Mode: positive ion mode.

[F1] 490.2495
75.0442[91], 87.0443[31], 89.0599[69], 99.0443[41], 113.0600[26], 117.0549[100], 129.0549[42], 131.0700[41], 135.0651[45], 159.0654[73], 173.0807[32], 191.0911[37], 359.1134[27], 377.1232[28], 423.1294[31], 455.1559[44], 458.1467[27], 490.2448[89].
Tentative formulas, best first: C19H40NO13+ (74% of fragment height). Low-mass fragments fit 159.0654 C7H11O4+, 129.0549 C6H9O3+, 117.0549 C5H9O3+, 113.0600 C6H9O2+, 99.0443 C5H7O2+, 89.0599 C4H9O2+, 87.0443 C4H7O2+, 75.0442 C3H7O2+. Often a marker: 89.0599 (polyethylene glycol unit); isomers are possible. tR 3.8 min.

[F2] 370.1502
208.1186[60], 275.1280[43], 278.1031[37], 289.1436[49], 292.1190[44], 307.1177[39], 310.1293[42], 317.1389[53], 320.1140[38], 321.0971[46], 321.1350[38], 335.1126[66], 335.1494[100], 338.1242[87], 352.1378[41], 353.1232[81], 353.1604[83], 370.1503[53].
Ion formula C17H24NO8+; adduct and structure open. tR 4.6 min.
Fragment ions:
  208.1186 = C8H18NO5+
  275.1280 = C16H19O4+
  278.1031 = C14H16NO5+
  292.1190 = C15H18NO5+
  307.1177 = C16H19O6+
  310.1293 = C15H20NO6+
  320.1140 = C16H18NO6+
  321.0971 = C16H17O7+
  335.1126 = C17H19O7+
  338.1242 = C16H20NO7+
  352.1378 = C17H22NO7+
  353.1232 = C17H21O8+
  370.1503 = C17H24NO8+ (precursor)

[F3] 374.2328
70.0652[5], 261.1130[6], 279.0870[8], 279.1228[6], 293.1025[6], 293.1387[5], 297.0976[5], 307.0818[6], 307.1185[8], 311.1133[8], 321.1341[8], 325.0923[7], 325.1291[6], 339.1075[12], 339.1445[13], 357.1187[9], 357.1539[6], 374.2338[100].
Low-mass fragments fit 70.0652 C4H8N+. Often a marker: 70.0652 (proline immonium); isomers are possible. tR 4.1 min.

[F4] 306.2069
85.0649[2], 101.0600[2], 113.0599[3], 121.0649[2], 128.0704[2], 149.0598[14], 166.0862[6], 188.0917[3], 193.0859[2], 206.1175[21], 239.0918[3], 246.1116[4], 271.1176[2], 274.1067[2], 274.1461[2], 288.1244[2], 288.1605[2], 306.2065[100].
Tentative formulas, best first: C18H28NO3+ (62% of fragment height). Assuming C18H28NO3+: main product ions: 206.1175 C12H16NO2+, 193.0859 C11H13O3+, 166.0862 C9H12NO2+, 149.0598 C9H9O2+, 128.0704 C6H10NO2+, 121.0649 C8H9O+, 113.0599 C6H9O2+, 101.0600 C5H9O2+, 85.0649 C5H9O+. tR 3.9 min.

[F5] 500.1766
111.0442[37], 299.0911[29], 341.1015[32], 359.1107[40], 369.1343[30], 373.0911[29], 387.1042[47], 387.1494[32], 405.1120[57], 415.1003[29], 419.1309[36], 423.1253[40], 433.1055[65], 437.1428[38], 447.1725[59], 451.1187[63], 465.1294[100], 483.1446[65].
Low-mass fragments fit 111.0442 C6H7O2+. tR 4.1 min.

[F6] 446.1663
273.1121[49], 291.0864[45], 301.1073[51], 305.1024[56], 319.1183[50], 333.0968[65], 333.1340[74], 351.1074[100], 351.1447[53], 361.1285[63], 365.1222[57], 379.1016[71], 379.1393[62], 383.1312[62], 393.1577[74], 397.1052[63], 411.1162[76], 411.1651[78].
Best ion formula, uncertain: C19H28NO11+. tR 4.4 min.
Fragment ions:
  273.1121 = C16H17O4+
  301.1073 = C17H17O5+
  305.1024 = C16H17O6+
  319.1183 = C17H19O6+
  333.0968 = C17H17O7+
  333.1340 = C18H21O6+
  351.1074 = C17H19O8+
  351.1447 = C18H23O7+
  365.1222 = C18H21O8+
  379.1016 = C18H19O9+

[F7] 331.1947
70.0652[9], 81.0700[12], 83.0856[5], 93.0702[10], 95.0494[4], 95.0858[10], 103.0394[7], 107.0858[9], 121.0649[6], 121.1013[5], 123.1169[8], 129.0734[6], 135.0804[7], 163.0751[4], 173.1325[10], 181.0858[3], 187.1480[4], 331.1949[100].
Low-mass fragments fit 173.1325 C13H17+, 123.1169 C9H15+, 121.1013 C9H13+, 121.0649 C8H9O+, 107.0858 C8H11+, 103.0394 C4H7O3+, 95.0858 C7H11+, 95.0494 C6H7O+, 93.0702 C7H9+, 83.0856 C6H11+, 81.0700 C6H9+, 70.0652 C4H8N+. Often a marker: 70.0652 (proline immonium); isomers are possible. tR 4.2 min.

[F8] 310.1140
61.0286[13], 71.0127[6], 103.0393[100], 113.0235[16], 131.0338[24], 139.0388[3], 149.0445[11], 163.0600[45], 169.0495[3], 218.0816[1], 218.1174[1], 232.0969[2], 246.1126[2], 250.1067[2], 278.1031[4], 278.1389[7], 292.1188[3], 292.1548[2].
Ion C11H20NO9+, likely [M+NH4]+ of C11H16O9; structure open. tR 3.9 min.
Fragment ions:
  61.0286 = C2H5O2+
  71.0127 = C3H3O2+
  103.0393 = C4H7O3+
  113.0235 = C5H5O3+
  131.0338 = C5H7O4+
  149.0445 = C5H9O5+
  163.0600 = C6H11O5+

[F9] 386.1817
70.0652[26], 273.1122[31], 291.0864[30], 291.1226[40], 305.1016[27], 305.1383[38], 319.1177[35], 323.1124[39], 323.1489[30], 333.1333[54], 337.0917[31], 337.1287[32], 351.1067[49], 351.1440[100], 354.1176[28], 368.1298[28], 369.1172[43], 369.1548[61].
Tentative formulas, best first: C18H28NO8+ (76% of fragment height). Assuming C18H28NO8+: assigned ions: 369.1548 C18H25O8+, 351.1440 C18H23O7+, 337.1287 C17H21O7+, 333.1333 C18H21O6+, 323.1489 C17H23O6+, 323.1124 C16H19O7+, 319.1177 C17H19O6+, 305.1383 C17H21O5+, 305.1016 C16H17O6+, 291.1226 C16H19O5+, 291.0864 C15H15O6+, 273.1122 C16H17O4+. Precursor loses NH3 to 369.1548, H2O + NH3 to 351.1440. tR 4.1 min.

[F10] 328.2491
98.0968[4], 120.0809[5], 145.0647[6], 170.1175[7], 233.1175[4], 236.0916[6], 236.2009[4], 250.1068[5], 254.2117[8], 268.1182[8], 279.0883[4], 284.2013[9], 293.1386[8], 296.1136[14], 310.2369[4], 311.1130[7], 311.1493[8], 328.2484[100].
Low-mass fragments fit 120.0809 C8H10N+, 98.0968 C6H12N+. Often a marker: 120.0809 (phenylalanine immonium); isomers are possible. tR 4.8 min.

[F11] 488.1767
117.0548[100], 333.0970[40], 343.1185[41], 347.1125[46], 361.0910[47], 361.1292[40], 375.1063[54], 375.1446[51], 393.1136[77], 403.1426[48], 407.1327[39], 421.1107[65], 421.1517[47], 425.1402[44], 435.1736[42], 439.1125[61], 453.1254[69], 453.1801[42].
Best ion formula, uncertain: C21H30NO12+. tR 4.6 min.
Fragment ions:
  117.0548 = C5H9O3+
  343.1185 = C19H19O6+
  347.1125 = C18H19O7+
  361.0910 = C18H17O8+
  361.1292 = C19H21O7+
  375.1063 = C19H19O8+
  375.1446 = C20H23O7+
  407.1327 = C20H23O9+
  435.1736 = C18H29NO11+•

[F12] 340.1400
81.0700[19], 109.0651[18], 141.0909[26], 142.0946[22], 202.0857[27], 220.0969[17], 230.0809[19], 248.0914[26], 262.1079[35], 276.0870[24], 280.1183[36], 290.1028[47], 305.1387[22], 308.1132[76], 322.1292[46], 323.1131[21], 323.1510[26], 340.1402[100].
Ion C16H22NO7+, likely [M+H]+ of C16H21NO7; structure open. tR 4.3 min.
Fragment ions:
  81.0700 = C6H9+
  109.0651 = C7H9O+
  141.0909 = C8H13O2+
  202.0857 = C12H12NO2+
  220.0969 = C12H14NO3+
  230.0809 = C13H12NO3+
  248.0914 = C13H14NO4+
  262.1079 = C14H16NO4+
  276.0870 = C14H14NO5+
  280.1183 = C14H18NO5+
  290.1028 = C15H16NO5+
  308.1132 = C15H18NO6+
  322.1292 = C16H20NO6+
  323.1131 = C16H19O7+
  340.1402 = C16H22NO7+ (precursor)

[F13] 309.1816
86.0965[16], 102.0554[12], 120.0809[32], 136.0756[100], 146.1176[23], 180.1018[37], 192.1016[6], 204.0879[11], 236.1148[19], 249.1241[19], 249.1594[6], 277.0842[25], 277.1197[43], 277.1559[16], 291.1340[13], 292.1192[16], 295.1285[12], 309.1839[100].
Precursor loses CH4O to 277.1559. Low-mass fragments fit 146.1176 C7H16NO2+, 136.0756 C8H10NO+, 120.0809 C8H10N+, 102.0554 C4H8NO2+, 86.0965 C5H12N+. Often a marker: 136.0756 (tyrosine immonium), 120.0809 (phenylalanine immonium), 86.0965 (leucine or isoleucine immonium); isomers are possible. tR 3.8 min.

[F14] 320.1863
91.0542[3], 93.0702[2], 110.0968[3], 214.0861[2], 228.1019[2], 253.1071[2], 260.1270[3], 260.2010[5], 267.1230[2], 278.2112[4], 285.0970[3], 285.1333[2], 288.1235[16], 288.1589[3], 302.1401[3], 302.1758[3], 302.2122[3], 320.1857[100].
Best ion formula, uncertain: C18H26NO4+. tR 3.8 min.

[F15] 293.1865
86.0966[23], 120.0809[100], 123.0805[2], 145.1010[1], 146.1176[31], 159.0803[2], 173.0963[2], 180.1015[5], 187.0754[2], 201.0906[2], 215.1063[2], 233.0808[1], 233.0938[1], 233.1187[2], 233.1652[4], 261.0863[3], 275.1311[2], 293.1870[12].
[M+H]+ of C16H24N2O3; a weak lead is COC(=O)C(CC(C)C)NC(=O)C(N)Cc1ccccc1 or something close to it. Likely class: Carboxylic acids and derivatives. tR 4.6 min.
Candidates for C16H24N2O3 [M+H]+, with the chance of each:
  COC(=O)C(CC(C)C)NC(=O)C(N)Cc1ccccc1 (0.36)
  something else (0.64)
Fragment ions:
  86.0966 = C5H12N+
  120.0809 = C8H10N+
  146.1176 = C7H16NO2+
  180.1015 = C10H14NO2+
  293.1870 = C16H25N2O3+ (precursor)

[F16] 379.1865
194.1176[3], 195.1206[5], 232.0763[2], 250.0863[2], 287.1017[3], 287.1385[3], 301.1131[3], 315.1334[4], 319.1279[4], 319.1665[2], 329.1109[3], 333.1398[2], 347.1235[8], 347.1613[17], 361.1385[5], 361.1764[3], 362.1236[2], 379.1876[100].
Precursor loses H2O to 361.1764. tR 4.0 min.

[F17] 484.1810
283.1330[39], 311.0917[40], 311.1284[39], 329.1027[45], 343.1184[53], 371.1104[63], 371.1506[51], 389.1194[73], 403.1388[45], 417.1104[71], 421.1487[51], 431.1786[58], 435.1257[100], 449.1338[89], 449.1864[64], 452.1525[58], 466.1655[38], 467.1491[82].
Best ion formula, uncertain: C22H30NO11+. tR 4.6 min.

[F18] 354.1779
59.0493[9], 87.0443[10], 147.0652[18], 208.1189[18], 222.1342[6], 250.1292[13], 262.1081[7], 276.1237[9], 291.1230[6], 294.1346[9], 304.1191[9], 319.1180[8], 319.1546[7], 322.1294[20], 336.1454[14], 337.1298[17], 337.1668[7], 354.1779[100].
Precursor loses C5H8O4 to 222.1342, C6H10O4 to 208.1189. Low-mass fragments fit 87.0443 C4H7O2+, 59.0493 C3H7O+. tR 4.4 min.

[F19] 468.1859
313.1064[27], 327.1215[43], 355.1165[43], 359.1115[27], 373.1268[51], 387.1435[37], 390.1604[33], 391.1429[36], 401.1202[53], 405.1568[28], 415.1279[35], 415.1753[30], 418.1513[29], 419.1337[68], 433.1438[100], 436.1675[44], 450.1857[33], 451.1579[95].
Best ion formula, uncertain: C22H30NO10+. tR 4.7 min.

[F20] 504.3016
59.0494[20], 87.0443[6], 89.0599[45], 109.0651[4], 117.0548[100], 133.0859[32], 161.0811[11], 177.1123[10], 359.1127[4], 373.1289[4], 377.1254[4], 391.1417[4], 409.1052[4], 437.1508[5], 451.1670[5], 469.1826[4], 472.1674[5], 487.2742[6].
[M+NH4]+ of C21H42O12, probably COC(=O)COCCOCCOCCOCCOCCOCCOCCOCCOCCO. Likely class: Carboxylic acids and derivatives. tR 4.3 min.
Candidates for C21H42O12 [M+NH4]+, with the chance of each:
  COC(=O)COCCOCCOCCOCCOCCOCCOCCOCCOCCO (0.75)
  something else (0.25)
Fragment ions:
  59.0494 = C3H7O+
  87.0443 = C4H7O2+
  89.0599 = C4H9O2+ (piece *CCOCCO)
  117.0548 = C5H9O3+
  133.0859 = C6H13O3+ (piece *CCOCCOCCO)
  161.0811 = C7H13O4+
  177.1123 = C8H17O4+ (piece *CCOCCOCCOCCO)
  487.2742 = C21H43O12+

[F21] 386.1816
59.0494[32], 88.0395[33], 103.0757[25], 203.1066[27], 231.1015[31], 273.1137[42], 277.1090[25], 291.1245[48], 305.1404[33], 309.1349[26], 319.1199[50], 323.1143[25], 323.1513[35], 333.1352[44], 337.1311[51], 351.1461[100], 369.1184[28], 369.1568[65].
Low-mass fragments fit 103.0757 C5H11O2+, 88.0395 C3H6NO2+, 59.0494 C3H7O+. tR 4.6 min.

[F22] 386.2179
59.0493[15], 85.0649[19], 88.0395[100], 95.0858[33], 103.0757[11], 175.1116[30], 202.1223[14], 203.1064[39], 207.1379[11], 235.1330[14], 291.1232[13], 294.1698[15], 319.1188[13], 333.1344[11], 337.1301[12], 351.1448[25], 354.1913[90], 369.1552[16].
Ion C19H32NO7+, likely [M+H]+ of C19H31NO7; structure open. tR 4.5 min.
Fragment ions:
  59.0493 = C3H7O+
  85.0649 = C5H9O+
  88.0395 = C3H6NO2+
  95.0858 = C7H11+
  103.0757 = C5H11O2+
  175.1116 = C12H15O+
  202.1223 = C13H16NO+
  203.1064 = C13H15O2+
  207.1379 = C13H19O2+
  235.1330 = C14H19O3+
  291.1232 = C16H19O5+
  294.1698 = C16H24NO4+
  354.1913 = C18H28NO6+

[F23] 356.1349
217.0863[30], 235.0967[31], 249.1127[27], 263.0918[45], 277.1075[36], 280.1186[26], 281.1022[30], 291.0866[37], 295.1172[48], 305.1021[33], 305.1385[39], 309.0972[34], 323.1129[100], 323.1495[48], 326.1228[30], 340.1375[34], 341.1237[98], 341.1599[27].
Best ion formula, uncertain: C16H22NO8+. tR 3.9 min.
Fragment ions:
  217.0863 = C13H13O3+
  235.0967 = C13H15O4+
  249.1127 = C14H17O4+
  263.0918 = C14H15O5+
  277.1075 = C15H17O5+
  280.1186 = C14H18NO5+
  281.1022 = C14H17O6+
  291.0866 = C15H15O6+
  295.1172 = C15H19O6+
  309.0972 = C15H17O7+
  326.1228 = C15H20NO7+

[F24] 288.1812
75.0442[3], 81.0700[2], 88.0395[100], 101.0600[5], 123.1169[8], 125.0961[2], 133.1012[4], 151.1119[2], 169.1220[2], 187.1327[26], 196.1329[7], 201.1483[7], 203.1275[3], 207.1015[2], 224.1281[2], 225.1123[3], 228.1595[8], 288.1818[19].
Ion C14H26NO5+, likely [M+H]+ of C14H25NO5; structure open. Likely class: Carboxylic acids and derivatives. tR 4.5 min.
Fragment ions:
  88.0395 = C3H6NO2+
  101.0600 = C5H9O2+
  123.1169 = C9H15+
  133.1012 = C10H13+
  187.1327 = C10H19O3+
  196.1329 = C11H18NO2+
  201.1483 = C11H21O3+
  228.1595 = C12H22NO3+
  288.1818 = C14H26NO5+ (precursor)

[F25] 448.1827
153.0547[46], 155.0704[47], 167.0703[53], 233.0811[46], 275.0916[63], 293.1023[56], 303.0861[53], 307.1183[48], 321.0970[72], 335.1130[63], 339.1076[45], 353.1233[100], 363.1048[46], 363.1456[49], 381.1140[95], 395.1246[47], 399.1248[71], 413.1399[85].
Best ion formula, uncertain: C19H30NO11+. This ion alone may not settle the call. tR 4.8 min.
Fragment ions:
  153.0547 = C8H9O3+
  155.0704 = C8H11O3+
  167.0703 = C9H11O3+
  233.0811 = C13H13O4+
  303.0861 = C16H15O6+
  307.1183 = C16H19O6+
  321.0970 = C16H17O7+
  335.1130 = C17H19O7+
  339.1076 = C16H19O8+
  353.1233 = C17H21O8+

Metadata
Listed for the study as a whole: environmental samples, Synechococcus
Instrument: Q Exactive
Material: marine DOM extract with 45 ug/mL algae extract added
Method: positive mode, Q Exactive, MS2 DDA
Project: DOM LCMS Interlab Ring Trial - Lab 2
Accession: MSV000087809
